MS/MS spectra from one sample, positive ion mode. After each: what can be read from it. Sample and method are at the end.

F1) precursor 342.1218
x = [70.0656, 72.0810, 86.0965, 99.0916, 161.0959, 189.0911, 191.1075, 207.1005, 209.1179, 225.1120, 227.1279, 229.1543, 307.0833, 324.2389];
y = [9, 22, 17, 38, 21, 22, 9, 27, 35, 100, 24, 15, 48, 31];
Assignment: Fragments with one fitting formula: 99.0916 C5H11N2+, 86.0965 C5H12N+, 72.0810 C4H10N+, 70.0656 C4H8N+. Possible markers: 86.0965 (leucine or isoleucine immonium). Formula: undetermined. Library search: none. RT 2.7 min.

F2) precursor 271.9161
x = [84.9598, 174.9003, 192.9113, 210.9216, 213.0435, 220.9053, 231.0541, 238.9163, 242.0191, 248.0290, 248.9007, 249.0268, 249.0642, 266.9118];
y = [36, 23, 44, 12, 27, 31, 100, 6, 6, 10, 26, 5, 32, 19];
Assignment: Likely inorganic or metal-containing ion. This scan alone may not settle the call. Confidence 0.78. RT 2.7 min.

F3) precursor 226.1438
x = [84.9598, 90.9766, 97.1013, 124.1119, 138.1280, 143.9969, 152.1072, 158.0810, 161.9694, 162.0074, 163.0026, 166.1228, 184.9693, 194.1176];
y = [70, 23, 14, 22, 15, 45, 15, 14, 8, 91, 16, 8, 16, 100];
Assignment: Ion C12H20NO3+, likely [M+H]+ of C12H19NO3; structure open. Some main peaks are unassigned, so the spectrum may be mixed. RT 2.7 min.

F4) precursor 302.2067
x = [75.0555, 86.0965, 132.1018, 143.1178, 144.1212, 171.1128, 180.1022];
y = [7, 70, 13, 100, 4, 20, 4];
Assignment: [M+H]+ of C14H27N3O4; a weak lead is Gly-Leu-Ile, CCC(C)C(NC(=O)C(CC(C)C)NC(=O)CN)C(=O)O or something close to it. Confidence 0.50. RT 2.6 min.
Structure candidates for C14H27N3O4 [M+H]+, most likely first: Gly-Ile-Ile, CCC(C)C(NC(=O)C(NC(=O)CN)C(C)CC)C(=O)O 0.17; Gly-Leu-Ile, CCC(C)C(NC(=O)C(CC(C)C)NC(=O)CN)C(=O)O 0.05; Gly-Ile-Leu, CCC(C)C(NC(=O)CN)C(=O)NC(CC(C)C)C(=O)O 0.04; none of these 0.74
Assigned peaks: 171.1128 C8H15N2O2+; 143.1178 C7H15N2O+; 132.1018 C6H14NO2+; 86.0965 C5H12N+; 75.0555 C2H7N2O+

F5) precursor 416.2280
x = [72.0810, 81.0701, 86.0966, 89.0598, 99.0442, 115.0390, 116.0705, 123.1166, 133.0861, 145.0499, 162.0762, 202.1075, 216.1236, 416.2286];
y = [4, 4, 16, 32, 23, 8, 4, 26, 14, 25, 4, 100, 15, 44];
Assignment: Ion C20H34NO8+, likely [M+H]+ of C20H33NO8; structure open. This scan alone may not settle the call. Confidence 0.88. RT 2.7 min.
Assigned peaks: 416.2286 C20H34NO8+ precursor; 216.1236 C10H18NO4+; 202.1075 C9H16NO4+; 162.0762 C6H12NO4+; 145.0499 C6H9O4+; 133.0861 C6H13O3+; 123.1166 C9H15+; 116.0705 C5H10NO2+; 115.0390 C5H7O3+; 99.0442 C5H7O2+; 89.0598 C4H9O2+; 86.0966 C5H12N+; 81.0701 C6H9+; 72.0810 C4H10N+

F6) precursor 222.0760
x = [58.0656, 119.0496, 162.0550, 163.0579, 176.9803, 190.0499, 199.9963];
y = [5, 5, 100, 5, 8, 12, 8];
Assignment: Ion C11H12NO4+, likely [M+H]+ of C11H11NO4; structure open. Confidence 0.76. RT 2.7 min.
Assigned peaks: 190.0499 C10H8NO3+ (loss of CH4O); 162.0550 C9H8NO2+ (loss of C2H4O2); 119.0496 C8H7O+; 58.0656 C3H8N+

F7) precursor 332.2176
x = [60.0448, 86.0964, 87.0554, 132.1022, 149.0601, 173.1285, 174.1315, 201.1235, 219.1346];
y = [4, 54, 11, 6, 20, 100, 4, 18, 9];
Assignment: [M+H]+ of C15H29N3O5; a weak lead is Ser-Ile-Leu, CCC(C)C(NC(=O)C(N)CO)C(=O)NC(CC(C)C)C(=O)O or something close to it. Class: Carboxylic acids and derivatives. Confidence 0.51. RT 2.7 min.
Structure candidates for C15H29N3O5 [M+H]+, most likely first: Ser-Ile-Ile, CCC(C)C(NC(=O)C(NC(=O)C(N)CO)C(C)CC)C(=O)O 0.16; Ser-Ile-Leu, CCC(C)C(NC(=O)C(N)CO)C(=O)NC(CC(C)C)C(=O)O 0.10; Ser-Leu-Leu, CC(C)CC(NC(=O)C(CC(C)C)NC(=O)C(N)CO)C(=O)O 0.04; Ser-Leu-Ile, CCC(C)C(NC(=O)C(CC(C)C)NC(=O)C(N)CO)C(=O)O 0.04; none of these 0.66
Assigned peaks: 219.1346 C9H19N2O4+; 201.1235 C9H17N2O3+; 173.1285 C8H17N2O2+; 149.0601 C9H9O2+; 132.1022 C6H14NO2+; 87.0554 C3H7N2O+; 86.0964 C5H12N+; 60.0448 C2H6NO+

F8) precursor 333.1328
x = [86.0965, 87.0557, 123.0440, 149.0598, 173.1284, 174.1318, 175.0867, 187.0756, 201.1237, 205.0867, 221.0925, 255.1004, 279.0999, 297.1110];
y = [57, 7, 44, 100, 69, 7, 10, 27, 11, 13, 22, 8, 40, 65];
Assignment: Neutral losses: 2 H2O to 297.1110, C6H10O4 to 187.0756. Fragments with one fitting formula: 173.1284 C8H17N2O2+, 123.0440 C7H7O2+, 87.0557 C3H7N2O+, 86.0965 C5H12N+. Possible markers: 86.0965 (leucine or isoleucine immonium). Formula: undetermined. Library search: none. RT 2.7 min.

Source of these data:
Organism: Mus musculus
MS platform: Q Exactive
Preparation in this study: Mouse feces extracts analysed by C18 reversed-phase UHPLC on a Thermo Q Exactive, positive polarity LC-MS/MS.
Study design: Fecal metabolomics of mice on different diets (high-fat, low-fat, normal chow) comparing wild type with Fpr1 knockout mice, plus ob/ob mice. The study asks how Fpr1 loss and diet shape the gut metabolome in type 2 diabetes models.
Genotype: Fpr1 knockout
Medium: low-fat diet
Material: feces
Study: SEED - Fpr1
Accession: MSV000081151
